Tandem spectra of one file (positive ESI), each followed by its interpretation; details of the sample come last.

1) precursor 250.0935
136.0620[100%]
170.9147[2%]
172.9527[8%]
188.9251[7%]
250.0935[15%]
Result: The ion is C10H12N5O3+. (p = 1.00). Retention 0.4 min.
Structure candidates, most likely first: 30% Adenosine, Nc1ncnc2c1ncn2C1OC(CO)C(O)C1O as [M+H-H2O]+; 7% Nc1ncnc2c1ncn2C1OC(CO)=CC1O as [M+H]+; 5% 5-(6-aminopurin-9-yl)-3-hydroxyoxolane-2-carbaldehyde, Nc1ncnc2c1ncn2C1CC(O)C(C=O)O1 as [M+H]+; 58% not listed

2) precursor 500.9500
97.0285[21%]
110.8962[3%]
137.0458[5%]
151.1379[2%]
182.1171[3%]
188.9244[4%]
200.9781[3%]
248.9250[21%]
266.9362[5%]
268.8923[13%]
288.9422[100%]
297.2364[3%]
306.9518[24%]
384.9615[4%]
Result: Likely inorganic or metal-containing ion. (p = 0.80). Retention 0.4 min.

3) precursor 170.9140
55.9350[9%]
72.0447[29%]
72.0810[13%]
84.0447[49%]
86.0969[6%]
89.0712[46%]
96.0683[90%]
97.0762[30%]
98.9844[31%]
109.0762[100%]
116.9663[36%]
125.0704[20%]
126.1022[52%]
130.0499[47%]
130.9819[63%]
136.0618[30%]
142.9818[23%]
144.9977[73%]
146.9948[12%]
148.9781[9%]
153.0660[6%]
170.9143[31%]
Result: Formula: undetermined. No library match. Retention 0.4 min.

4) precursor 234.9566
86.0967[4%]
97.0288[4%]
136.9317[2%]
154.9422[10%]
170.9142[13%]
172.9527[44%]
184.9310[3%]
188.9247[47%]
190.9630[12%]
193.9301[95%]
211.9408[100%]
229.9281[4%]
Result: Likely inorganic or metal-containing ion. (p = 0.80). Retention 0.4 min.

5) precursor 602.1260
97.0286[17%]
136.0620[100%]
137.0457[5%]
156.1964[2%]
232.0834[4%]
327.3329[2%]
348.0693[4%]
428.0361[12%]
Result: [M+H]+ of C18H29N5O14P2; a weak lead is CCCOC1OC(COP(=O)(O)OP(=O)(O)OCC2OC(n3cnc4c(N)ncnc43)C(O)C2O)C(O)C1O or something close to it. Class: Purine nucleotides. (p = 0.51). Retention 0.4 min.
Structure candidates for C18H29N5O14P2 [M+H]+, most likely first: 13% CC(C)OC1OC(COP(=O)(O)OP(=O)(O)OCC2OC(n3cnc4c(N)ncnc43)C(O)C2O)C(O)C1O; 4% CCCOC1OC(COP(=O)(O)OP(=O)(O)OCC2OC(n3cnc4c(N)ncnc43)C(O)C2O)C(O)C1O; 83% not listed

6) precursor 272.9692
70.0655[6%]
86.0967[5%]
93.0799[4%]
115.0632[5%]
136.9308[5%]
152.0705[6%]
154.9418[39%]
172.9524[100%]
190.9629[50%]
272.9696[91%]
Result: Likely inorganic or metal-containing ion. (p = 0.80). Retention 0.4 min.

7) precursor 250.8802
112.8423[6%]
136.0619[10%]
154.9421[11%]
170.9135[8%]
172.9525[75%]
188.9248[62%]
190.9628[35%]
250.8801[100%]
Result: Likely inorganic or metal-containing ion. (p = 0.80). Retention 0.4 min.

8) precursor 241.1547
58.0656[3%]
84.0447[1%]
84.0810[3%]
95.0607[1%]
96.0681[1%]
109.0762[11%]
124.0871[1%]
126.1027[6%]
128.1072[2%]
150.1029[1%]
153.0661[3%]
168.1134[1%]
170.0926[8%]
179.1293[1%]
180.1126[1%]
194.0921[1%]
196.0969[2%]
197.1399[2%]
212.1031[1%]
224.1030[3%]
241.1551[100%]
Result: Precursor loses C2H7N to 196.0969. The ion is C12H21N2O3+. A better scan would help confirm this. Retention 0.3 min.

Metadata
Species: Mus musculus
Acquired on: Q Exactive
Extract: methanol-water (1:1)
Method: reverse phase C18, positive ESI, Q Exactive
Material: colon
Study: ABX 3D Mouse Plates 1-16
Repository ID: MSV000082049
